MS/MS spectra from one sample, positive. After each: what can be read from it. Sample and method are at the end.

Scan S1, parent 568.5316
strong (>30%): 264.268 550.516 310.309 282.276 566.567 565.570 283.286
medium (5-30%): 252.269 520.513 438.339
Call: Ion C35H70NO4+, likely [M+H]+ of C35H69NO4; structure open. Elutes at 9.5 min.

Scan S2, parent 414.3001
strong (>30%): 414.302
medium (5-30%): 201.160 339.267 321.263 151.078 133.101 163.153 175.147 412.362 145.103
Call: Ion formula probably C26H40NO3+. Elutes at 9.5 min.

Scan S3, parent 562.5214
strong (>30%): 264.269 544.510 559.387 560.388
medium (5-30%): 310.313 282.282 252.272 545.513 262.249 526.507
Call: Ion formula C36H68NO3+; adduct and structure open. A better scan would help confirm this. Elutes at 9.5 min.

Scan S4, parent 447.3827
strong (>30%): 447.384 [C29H51O3+ precursor] 165.090 [C10H13O2+] 429.374 [C29H49O2+ (H2O lost)]
medium (5-30%): 135.081 163.076 [C10H11O2+] 445.242 430.376 166.095 181.086 [C10H13O3+] 445.317
Call: Ion formula C29H51O3+; adduct and structure open. A better scan would help confirm this. Estimated probability 0.95. Elutes at 9.6 min.
Ranked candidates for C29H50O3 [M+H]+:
- Tocopherylquinone, CC1=C(C)C(=O)C(CCC(C)(O)CCCC(C)CCCC(C)CCCC(C)C)=C(C)C1=O 0.30
- Cc1c(O)c(C)c2c(c1CO)OC(C)(CCCC(C)CCCC(C)CCCC(C)C)CC2 0.10
- 13-hydroxy-alpha-tocopherol, Cc1c(C)c2c(c(C)c1O)CCC(C)(CCCC(C)CCCC(C)CCCC(C)CO)O2 0.05
- Cc1c(C)c2c(c(C)c1O)CCC(C)(CCCC(C)CC(O)CC(C)CCCC(C)C)O2 0.04
- Cc1c(C)c2c(c(C)c1O)CCC(C)(CCCC(C)CCCC(C)CCCC(C)(C)O)O2 0.03
- other 0.48

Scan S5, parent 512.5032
strong (>30%): 494.492 [C32H64NO2+ (H2O lost)] 512.503 [C32H66NO3+ precursor] 256.263 [C16H34NO+]
medium (5-30%): 495.497 238.253 [C16H32N+] 257.266 476.477 274.272 [C16H36NO2+] 95.083 496.492
Call: Ion C32H66NO3+, likely [M+H]+ of C32H65NO3; structure open. Class: Sphingolipids. Estimated probability 0.97. Elutes at 9.6 min.

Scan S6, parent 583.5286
strong (>30%): 283.263 [C18H35O2+] 265.251 [C18H33O+] 284.267
medium (5-30%): 247.241 [C18H31+] 299.260 227.196 167.141 264.265 300.263 547.516
Call: Ion formula C36H71O5+; adduct and structure open. A better scan would help confirm this. Estimated probability 0.93. Elutes at 9.6 min.
Ranked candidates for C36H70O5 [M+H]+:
- 12-(7-hydroxyoctadecanoyloxy)octadecanoic acid, CCCCCCCCCCCC(O)CCCCCC(=O)OC(CCCCCC)CCCCCCCCCCC(=O)O 0.06
- 12-(12-hydroxyoctadecanoyloxy)octadecanoic acid, CCCCCCC(O)CCCCCCCCCCC(=O)OC(CCCCCC)CCCCCCCCCCC(=O)O 0.05
- other 0.89

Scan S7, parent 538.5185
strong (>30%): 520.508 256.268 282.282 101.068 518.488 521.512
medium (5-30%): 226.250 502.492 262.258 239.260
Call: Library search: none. No confident formula. Losses from the precursor: H2O to 520.508. Elutes at 9.6 min.

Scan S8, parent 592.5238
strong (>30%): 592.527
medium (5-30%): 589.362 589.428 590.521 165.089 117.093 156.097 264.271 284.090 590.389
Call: Ion formula probably C35H71NNaO4+. This ion alone may not settle the call. Elutes at 9.6 min.

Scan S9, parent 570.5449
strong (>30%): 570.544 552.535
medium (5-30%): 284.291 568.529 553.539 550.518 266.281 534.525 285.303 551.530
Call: Ion C35H72NO4+, likely [M+H]+ of C35H71NO4; structure open. Elutes at 9.7 min.

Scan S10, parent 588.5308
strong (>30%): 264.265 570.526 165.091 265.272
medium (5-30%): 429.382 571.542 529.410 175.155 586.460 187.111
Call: Ion formula probably C38H70NO3+. A better scan would help confirm this. Much of the strong signal is not assigned to this ion. Elutes at 9.7 min.

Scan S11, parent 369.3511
strong (>30%): 369.351 [C27H45+ precursor]
medium (5-30%): 147.117 [C11H15+] 161.133 135.116 [C10H15+] 95.085 [C7H11+] 215.181 149.132 [C11H17+] 247.243 133.101 [C10H13+] 175.148 [C13H19+]
Call: [M+H-2H2O]+ of C27H48O2; a weak lead is 5-beta-cholestan-3-beta,6-beta-diol, CC(C)CCCC(C)C1CCC2C3CC(O)C4CC(O)CCC4(C)C3CCC12C or something close to it. Class: Steroids and steroid derivatives. Estimated probability 0.67. Elutes at 9.7 min.
Ranked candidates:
- Cholesterol, CC(C)CCCC(C)C1CCC2C3CC=C4CC(O)CCC4(C)C3CCC12C as [M+H-H2O]+ 0.30
- 5-beta-cholestan-3-beta,6-beta-diol, CC(C)CCCC(C)C1CCC2C3CC(O)C4CC(O)CCC4(C)C3CCC12C as [M+H-2H2O]+ 0.05
- other 0.65

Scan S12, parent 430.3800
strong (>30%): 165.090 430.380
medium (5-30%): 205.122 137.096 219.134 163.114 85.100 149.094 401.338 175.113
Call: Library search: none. Ranked ion formulas (unconfirmed): C25H53NO2P+ 0.12. Elutes at 9.7 min.

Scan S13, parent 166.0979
strong (>30%): 166.097 [C8H12N3O+ precursor] 124.086 [C6H10N3+ (C2H2O lost)]
medium (5-30%): 83.058 125.090
weak (<5%): 149.082 148.090 123.092 [C7H11N2+ (HNCO lost)] 135.085
Call: Ion C8H12N3O+, likely [M+H]+ of C8H11N3O; structure open. A better scan would help confirm this. Estimated probability 0.81. Elutes at 9.8 min.

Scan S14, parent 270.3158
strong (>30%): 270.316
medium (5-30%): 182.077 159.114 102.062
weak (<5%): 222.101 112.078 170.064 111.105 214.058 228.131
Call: Ion formula probably C18H40N+. Elutes at 9.8 min.

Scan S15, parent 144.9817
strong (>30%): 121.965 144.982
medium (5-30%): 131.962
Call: Reads as inorganic or metal-containing ion. Estimated probability 0.80. Elutes at 9.8 min.

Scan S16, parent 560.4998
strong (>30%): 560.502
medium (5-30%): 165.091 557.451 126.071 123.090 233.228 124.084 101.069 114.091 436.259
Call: Ion formula probably C36H66NO3+. A better scan would help confirm this. Elutes at 9.9 min.

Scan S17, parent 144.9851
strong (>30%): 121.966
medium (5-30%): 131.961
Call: Ion formula probably C5H2N2NaS+. Much of the strong signal is not assigned to this ion. Elutes at 9.9 min.

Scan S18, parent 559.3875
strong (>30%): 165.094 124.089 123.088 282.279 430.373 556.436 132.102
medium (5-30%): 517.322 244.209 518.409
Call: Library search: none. No confident formula. By mass alone: 132.102 C6H14NO2+. Elutes at 9.9 min.

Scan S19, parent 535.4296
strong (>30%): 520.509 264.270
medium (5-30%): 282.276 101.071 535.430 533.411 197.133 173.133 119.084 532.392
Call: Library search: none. No confident formula. By mass alone: 101.071 C4H9N2O+. Elutes at 9.9 min.

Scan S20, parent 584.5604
strong (>30%): 584.562 [C36H74NO4+ precursor] 566.549 [C36H72NO3+ (H2O lost)]
medium (5-30%): 298.312 299.319 567.555 548.539 [C36H70NO2+ (2 H2O lost)] 280.299 [C19H38N+] 268.264 [C17H34NO+] 340.321 [C21H42NO2+]
weak (<5%): 568.556
Call: Ion C36H74NO4+, likely [M+H]+ of C36H73NO4; structure open. Estimated probability 0.91. Elutes at 9.9 min.

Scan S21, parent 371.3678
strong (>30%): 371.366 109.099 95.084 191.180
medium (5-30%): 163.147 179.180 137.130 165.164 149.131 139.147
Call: Ion formula C27H47+; adduct and structure open. Elutes at 10.0 min.

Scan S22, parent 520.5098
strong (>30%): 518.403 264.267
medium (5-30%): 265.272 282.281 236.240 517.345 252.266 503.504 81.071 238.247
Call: Ion formula probably C34H66NO2+. Elutes at 10.0 min.

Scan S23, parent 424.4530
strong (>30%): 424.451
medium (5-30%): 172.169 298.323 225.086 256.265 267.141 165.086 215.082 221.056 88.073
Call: Ion formula probably C28H58NO+. A better scan would help confirm this. Elutes at 10.0 min.

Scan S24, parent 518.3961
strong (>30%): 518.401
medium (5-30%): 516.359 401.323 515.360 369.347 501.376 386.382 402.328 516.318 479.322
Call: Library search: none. No confident formula. Elutes at 10.0 min.

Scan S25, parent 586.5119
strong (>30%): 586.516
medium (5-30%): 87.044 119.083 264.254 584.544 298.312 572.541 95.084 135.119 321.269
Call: Ion formula probably C36H69NNaO3+. This ion alone may not settle the call. Elutes at 10.1 min.

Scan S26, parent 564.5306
strong (>30%): 264.268 [C18H34N+] 546.524 [C36H68NO2+ (H2O lost)]
medium (5-30%): 547.529 282.279 [C18H36NO+] 265.270 252.268 [C17H34N+] 562.346 528.512 [C36H66NO+ (2 H2O lost)] 529.511
weak (<5%): 561.316
Call: A weak lead: Cer 36:2;O2, C36H69NO3, [M+H]+. Estimated probability 0.56. Elutes at 10.1 min.

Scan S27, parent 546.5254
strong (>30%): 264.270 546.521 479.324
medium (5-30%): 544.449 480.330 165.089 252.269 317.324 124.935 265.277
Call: Ion formula C36H68NO2+; adduct and structure open. Elutes at 10.1 min.

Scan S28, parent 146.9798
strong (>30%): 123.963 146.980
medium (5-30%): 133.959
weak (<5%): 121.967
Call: Reads as inorganic or metal-containing ion. Estimated probability 0.80. Elutes at 10.2 min.

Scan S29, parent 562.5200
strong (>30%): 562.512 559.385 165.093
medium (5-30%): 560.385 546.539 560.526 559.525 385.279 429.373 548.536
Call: Ion formula probably C36H68NO3+. A better scan would help confirm this. Elutes at 10.2 min.

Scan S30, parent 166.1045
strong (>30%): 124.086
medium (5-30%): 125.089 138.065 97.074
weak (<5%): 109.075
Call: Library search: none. No confident formula. Elutes at 10.3 min.

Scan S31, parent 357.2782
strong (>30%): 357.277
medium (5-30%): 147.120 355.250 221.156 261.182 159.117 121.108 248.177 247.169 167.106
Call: Ion formula probably C24H37O2+. Elutes at 10.3 min.

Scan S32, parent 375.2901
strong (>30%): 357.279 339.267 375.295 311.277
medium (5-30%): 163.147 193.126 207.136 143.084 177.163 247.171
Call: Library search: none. No confident formula. Losses from the precursor: H2O to 357.279, 2 H2O to 339.267. By mass alone: 163.147 C12H19+. Elutes at 10.3 min.

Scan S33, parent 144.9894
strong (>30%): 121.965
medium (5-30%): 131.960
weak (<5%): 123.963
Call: Reads as inorganic or metal-containing ion. Estimated probability 0.80. Elutes at 10.3 min.

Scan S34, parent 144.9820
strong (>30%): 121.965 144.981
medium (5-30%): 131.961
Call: Reads as inorganic or metal-containing ion. Estimated probability 0.80. Elutes at 10.4 min.

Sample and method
Sample origin: Homo sapiens
MS platform: maXis impact HD
Study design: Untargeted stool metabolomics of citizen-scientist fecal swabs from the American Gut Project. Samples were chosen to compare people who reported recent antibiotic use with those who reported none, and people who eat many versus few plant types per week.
Material: stool (fecal swab)
Extract: 90% ethanol-water
Method: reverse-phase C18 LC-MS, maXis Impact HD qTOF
Title: American Gut Phase 1 - Metabolomics
MassIVE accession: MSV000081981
